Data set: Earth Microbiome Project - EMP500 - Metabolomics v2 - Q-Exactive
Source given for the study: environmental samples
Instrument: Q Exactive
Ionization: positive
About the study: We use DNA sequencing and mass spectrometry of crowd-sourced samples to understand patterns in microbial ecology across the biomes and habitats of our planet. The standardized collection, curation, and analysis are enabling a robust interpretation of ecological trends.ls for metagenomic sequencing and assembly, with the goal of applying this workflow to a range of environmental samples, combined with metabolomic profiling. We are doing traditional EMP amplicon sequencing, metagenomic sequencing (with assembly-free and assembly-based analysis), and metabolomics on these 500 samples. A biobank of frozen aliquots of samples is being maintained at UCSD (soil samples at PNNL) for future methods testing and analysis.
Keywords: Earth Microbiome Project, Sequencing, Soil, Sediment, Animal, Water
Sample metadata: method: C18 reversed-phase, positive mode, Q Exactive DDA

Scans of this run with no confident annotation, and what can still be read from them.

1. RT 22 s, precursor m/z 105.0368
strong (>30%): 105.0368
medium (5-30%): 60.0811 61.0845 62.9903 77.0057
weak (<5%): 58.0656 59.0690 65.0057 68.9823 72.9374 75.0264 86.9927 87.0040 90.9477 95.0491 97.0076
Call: Tentative composition C4H9OS+. The call may need more than this one scan.
Candidates for C4H8OS [M+H]+, with the chance of each: 0.28 tetrahydrothiophene 1-oxide, O=S1CCCC1; 0.72 none of these
Fragment ions: 105.0368 = C4H9OS+ precursor; 77.0057 = C2H5OS+ loss of C2H4; 75.0264 = C3H7S+ loss of CH2O; 65.0057 = CH5OS+ loss of C3H4; 62.9903 = CH3OS+ loss of C3H6

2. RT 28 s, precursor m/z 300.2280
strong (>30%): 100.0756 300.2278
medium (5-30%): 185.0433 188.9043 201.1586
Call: Tentative composition C15H30N3O3+. This ion alone may not settle the call.
Fragment ions: 300.2278 = C15H30N3O3+ precursor; 100.0756 = C5H10NO+

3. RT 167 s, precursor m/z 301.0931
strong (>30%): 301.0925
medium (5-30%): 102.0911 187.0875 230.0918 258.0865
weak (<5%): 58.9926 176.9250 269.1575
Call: Tentative composition C14H13N4O4+.
Candidates for C14H12N4O4 [M+H]+, with the chance of each: 0.16 O=C1CCCN1c1ccc2oc(-c3[nH]c(=O)[nH]c3O)cc2n1; 0.05 2-(7,8-dimethyl-2,4-dioxobenzo[g]pteridin-10-yl)acetic acid, Cc1cc2nc3c(=O)[nH]c(=O)nc-3n(CC(=O)O)c2cc1C; 0.79 none of these
Fragment ions: 301.0925 = C14H13N4O4+ precursor; 258.0865 = C13H12N3O3+ loss of HNCO; 230.0918 = C12H12N3O2+ loss of C2HNO2

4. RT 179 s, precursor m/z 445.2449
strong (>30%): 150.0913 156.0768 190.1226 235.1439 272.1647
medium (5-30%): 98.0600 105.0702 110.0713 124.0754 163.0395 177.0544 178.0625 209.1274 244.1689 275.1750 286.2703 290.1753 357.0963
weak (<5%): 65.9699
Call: Tentative formulas, best first: C23H33N4O5+ (84% of fragment height). By mass alone: 156.0768 C6H10N3O2+, 150.0913 C9H12NO+, 124.0754 C7H10NO+, 110.0713 C5H8N3+, 105.0702 C8H9+, 98.0600 C5H8NO+.

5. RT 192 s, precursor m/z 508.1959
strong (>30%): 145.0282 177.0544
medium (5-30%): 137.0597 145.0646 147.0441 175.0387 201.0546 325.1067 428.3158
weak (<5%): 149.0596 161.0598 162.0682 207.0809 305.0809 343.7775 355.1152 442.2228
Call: Tentative composition C28H30NO8+.
Fragment ions: 325.1067 = C19H17O5+; 207.0809 = C15H11O+; 201.0546 = C12H9O3+; 177.0544 = C10H9O3+; 175.0387 = C10H7O3+; 147.0441 = C9H7O2+; 145.0646 = C10H9O+; 145.0282 = C9H5O2+; 137.0597 = C8H9O2+

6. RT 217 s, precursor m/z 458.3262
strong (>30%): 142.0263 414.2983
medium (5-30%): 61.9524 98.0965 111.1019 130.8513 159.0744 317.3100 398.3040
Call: Precursor loses C2H4O2 to 398.3040. By mass alone: 98.0965 C6H12N+.

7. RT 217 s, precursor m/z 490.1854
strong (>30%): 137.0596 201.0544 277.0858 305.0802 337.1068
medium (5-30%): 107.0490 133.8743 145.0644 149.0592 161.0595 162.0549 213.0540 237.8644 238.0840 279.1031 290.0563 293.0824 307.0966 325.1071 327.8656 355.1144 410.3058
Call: Tentative composition C28H28NO7+. Class: 2-arylbenzofuran flavonoids.
Fragment ions: 337.1068 = C20H17O5+; 325.1071 = C19H17O5+; 307.0966 = C19H15O4+; 305.0802 = C19H13O4+; 290.0563 = C18H10O4+•; 277.0858 = C18H13O3+; 213.0540 = C13H9O3+; 201.0544 = C12H9O3+; 162.0549 = C9H8NO2+; 161.0595 = C10H9O2+; 149.0592 = C9H9O2+; 145.0644 = C10H9O+; 137.0596 = C8H9O2+; 107.0490 = C7H7O+

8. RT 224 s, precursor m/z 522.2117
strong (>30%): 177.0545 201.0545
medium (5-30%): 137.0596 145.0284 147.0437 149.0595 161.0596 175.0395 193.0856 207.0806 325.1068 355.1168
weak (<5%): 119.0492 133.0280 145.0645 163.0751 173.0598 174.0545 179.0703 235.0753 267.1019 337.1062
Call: Tentative composition C29H32NO8+.
Fragment ions: 355.1168 = C20H19O6+; 337.1062 = C20H17O5+; 325.1068 = C19H17O5+; 235.0753 = C16H11O2+; 207.0806 = C15H11O+; 201.0545 = C12H9O3+; 193.0856 = C11H13O3+; 179.0703 = C10H11O3+; 177.0545 = C10H9O3+; 175.0395 = C10H7O3+; 174.0545 = C10H8NO2+; 161.0596 = C10H9O2+; 149.0595 = C9H9O2+; 147.0437 = C9H7O2+; 145.0645 = C10H9O+; 145.0284 = C9H5O2+; 137.0596 = C8H9O2+

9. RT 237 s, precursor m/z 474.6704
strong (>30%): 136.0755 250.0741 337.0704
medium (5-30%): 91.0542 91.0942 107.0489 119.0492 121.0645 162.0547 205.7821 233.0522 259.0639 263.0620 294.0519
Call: By mass alone: 136.0755 C8H10NO+, 121.0645 C8H9O+, 107.0489 C7H7O+, 91.0542 C7H7+.

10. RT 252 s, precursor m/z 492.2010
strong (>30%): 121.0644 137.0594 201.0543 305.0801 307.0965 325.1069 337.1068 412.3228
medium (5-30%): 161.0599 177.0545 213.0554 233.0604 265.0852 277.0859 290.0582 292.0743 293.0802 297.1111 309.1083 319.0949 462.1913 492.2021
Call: [M+H]+ of C28H29NO7; best candidate, uncertain: COc1cc(C2Oc3c(OC)cc(C=CC(=O)NCCc4ccc(O)cc4)cc3C2CO)ccc1O. Class: 2-arylbenzofuran flavonoids.
Candidates for C28H29NO7 [M+H]+, with the chance of each: 0.54 COc1cc(C2Oc3c(OC)cc(C=CC(=O)NCCc4ccc(O)cc4)cc3C2CO)ccc1O; 0.46 none of these
Fragment ions: 492.2021 = C28H30NO7+ precursor; 462.1913 = C27H28NO6+ loss of CH2O; 337.1068 = C20H17O5+; 325.1069 = C19H17O5+; 307.0965 = C19H15O4+; 305.0801 = C19H13O4+; 297.1111 = C18H17O4+; 293.0802 = C18H13O4+; 277.0859 = C18H13O3+; 265.0852 = C17H13O3+; 233.0604 = C16H9O2+; 213.0554 = C13H9O3+; 201.0543 = C12H9O3+; 177.0545 = C10H9O3+; 161.0599 = C10H9O2+; 137.0594 = C8H9O2+; 121.0644 = C8H9O+

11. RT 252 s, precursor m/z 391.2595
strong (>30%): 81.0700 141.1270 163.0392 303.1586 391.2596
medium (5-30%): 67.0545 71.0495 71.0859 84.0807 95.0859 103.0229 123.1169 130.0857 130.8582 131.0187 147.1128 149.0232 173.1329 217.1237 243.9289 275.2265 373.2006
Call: Tentative formulas, best first: C22H35N2O4+ (79% of fragment height). By mass alone: 173.1329 C13H17+, 147.1128 C6H15N2O2+, 141.1270 C9H17O+, 130.0857 C6H12NO2+, 123.1169 C9H15+, 95.0859 C7H11+, 84.0807 C5H10N+, 81.0700 C6H9+, 71.0859 C5H11+, 71.0495 C4H7O+, 67.0545 C5H7+.

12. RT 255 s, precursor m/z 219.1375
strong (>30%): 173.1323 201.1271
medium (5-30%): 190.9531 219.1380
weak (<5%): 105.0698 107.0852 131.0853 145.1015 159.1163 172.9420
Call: [M+H]+ of C14H18O2; best candidate, uncertain: Pterosin B, Cc1cc2c(c(C)c1CCO)C(=O)C(C)C2. Class: Indanes.
Candidates for C14H18O2 [M+H]+, with the chance of each: 0.52 Pterosin B, Cc1cc2c(c(C)c1CCO)C(=O)C(C)C2; 0.48 none of these
Fragment ions: 219.1380 = C14H19O2+ precursor; 201.1271 = C14H17O+ loss of H2O; 173.1323 = C13H17+ loss of CH2O2

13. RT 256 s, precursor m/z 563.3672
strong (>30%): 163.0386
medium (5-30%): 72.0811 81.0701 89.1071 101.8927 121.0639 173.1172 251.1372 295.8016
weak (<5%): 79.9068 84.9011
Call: By mass alone: 173.1172 C9H17O3+, 89.1071 C4H13N2+, 81.0701 C6H9+, 72.0811 C4H10N+.

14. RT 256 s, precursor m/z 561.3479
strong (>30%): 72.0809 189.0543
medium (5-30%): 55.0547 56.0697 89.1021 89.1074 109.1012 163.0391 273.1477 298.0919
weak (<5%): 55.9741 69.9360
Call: By mass alone: 109.1012 C8H13+, 89.1074 C4H13N2+, 72.0809 C4H10N+, 55.0547 C4H7+.

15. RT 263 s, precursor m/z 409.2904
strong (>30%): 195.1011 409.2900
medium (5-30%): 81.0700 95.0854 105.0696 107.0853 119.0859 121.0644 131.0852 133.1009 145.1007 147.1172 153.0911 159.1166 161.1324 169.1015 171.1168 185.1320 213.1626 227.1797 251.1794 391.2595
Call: By mass alone: 171.1168 C13H15+, 169.1015 C13H13+, 161.1324 C12H17+, 159.1166 C12H15+, 153.0911 C9H13O2+, 147.1172 C11H15+, 145.1007 C11H13+, 133.1009 C10H13+, 131.0852 C10H11+, 121.0644 C8H9O+, 119.0859 C9H11+, 107.0853 C8H11+, 105.0696 C8H9+, 95.0854 C7H11+, 81.0700 C6H9+.

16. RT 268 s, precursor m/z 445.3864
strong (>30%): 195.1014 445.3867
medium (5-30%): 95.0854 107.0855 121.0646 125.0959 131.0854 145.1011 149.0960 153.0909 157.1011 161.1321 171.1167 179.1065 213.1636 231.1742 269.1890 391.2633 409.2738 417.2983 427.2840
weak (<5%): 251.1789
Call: By mass alone: 171.1167 C13H15+, 161.1321 C12H17+, 157.1011 C12H13+, 153.0909 C9H13O2+, 149.0960 C10H13O+, 145.1011 C11H13+, 131.0854 C10H11+, 125.0959 C8H13O+, 121.0646 C8H9O+, 107.0855 C8H11+, 95.0854 C7H11+.

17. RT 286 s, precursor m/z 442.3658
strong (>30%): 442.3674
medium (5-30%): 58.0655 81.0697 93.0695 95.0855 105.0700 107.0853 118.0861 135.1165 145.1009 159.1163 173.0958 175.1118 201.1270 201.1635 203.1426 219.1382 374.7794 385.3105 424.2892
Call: By mass alone: 159.1163 C12H15+, 145.1009 C11H13+, 135.1165 C10H15+, 118.0861 C5H12NO2+, 107.0853 C8H11+, 105.0700 C8H9+, 95.0855 C7H11+, 93.0695 C7H9+, 81.0697 C6H9+, 58.0655 C3H8N+.

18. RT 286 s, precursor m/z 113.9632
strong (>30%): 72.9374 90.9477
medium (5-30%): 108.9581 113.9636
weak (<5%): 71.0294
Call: Probably not a sample metabolite as such: iron adduct ion, FeC2H4NO+.

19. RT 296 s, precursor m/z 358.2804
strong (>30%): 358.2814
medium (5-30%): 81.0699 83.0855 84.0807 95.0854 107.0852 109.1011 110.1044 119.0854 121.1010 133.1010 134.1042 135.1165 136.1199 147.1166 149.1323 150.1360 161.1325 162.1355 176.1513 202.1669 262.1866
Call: By mass alone: 149.1323 C11H17+, 147.1166 C11H15+, 135.1165 C10H15+, 133.1010 C10H13+, 119.0854 C9H11+, 109.1011 C8H13+, 107.0852 C8H11+, 95.0854 C7H11+, 84.0807 C5H10N+, 83.0855 C6H11+, 81.0699 C6H9+.

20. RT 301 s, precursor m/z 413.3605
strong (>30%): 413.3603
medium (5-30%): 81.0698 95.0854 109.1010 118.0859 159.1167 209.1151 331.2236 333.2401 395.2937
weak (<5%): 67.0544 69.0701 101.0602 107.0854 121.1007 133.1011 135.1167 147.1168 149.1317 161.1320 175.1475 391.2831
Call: Tentative composition C28H46NO+. What was isolated is the M+1 isotope of that ion.

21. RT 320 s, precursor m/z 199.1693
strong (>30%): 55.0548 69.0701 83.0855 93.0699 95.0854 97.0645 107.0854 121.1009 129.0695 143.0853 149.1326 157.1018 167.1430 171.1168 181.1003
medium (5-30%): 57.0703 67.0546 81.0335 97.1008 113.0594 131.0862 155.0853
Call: Likely formula C12H22O2 ([M+H]+, ion C12H23O2+).
Fragment ions: 167.1430 = C11H19O+ loss of CH4O; 149.1326 = C11H17+ loss of CH6O2; 113.0594 = C6H9O2+ loss of C6H14; 107.0854 = C8H11+ loss of C4H12O2; 97.1008 = C7H13+; 97.0645 = C6H9O+; 95.0854 = C7H11+; 93.0699 = C7H9+; 83.0855 = C6H11+; 81.0335 = C5H5O+; 69.0701 = C5H9+; 67.0546 = C5H7+; 57.0703 = C4H9+; 55.0548 = C4H7+

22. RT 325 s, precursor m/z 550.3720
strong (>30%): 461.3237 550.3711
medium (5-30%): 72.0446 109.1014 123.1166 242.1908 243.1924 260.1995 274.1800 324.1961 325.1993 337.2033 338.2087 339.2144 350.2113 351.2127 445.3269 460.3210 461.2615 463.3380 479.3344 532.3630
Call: By mass alone: 123.1166 C9H15+, 109.1014 C8H13+, 72.0446 C3H6NO+.
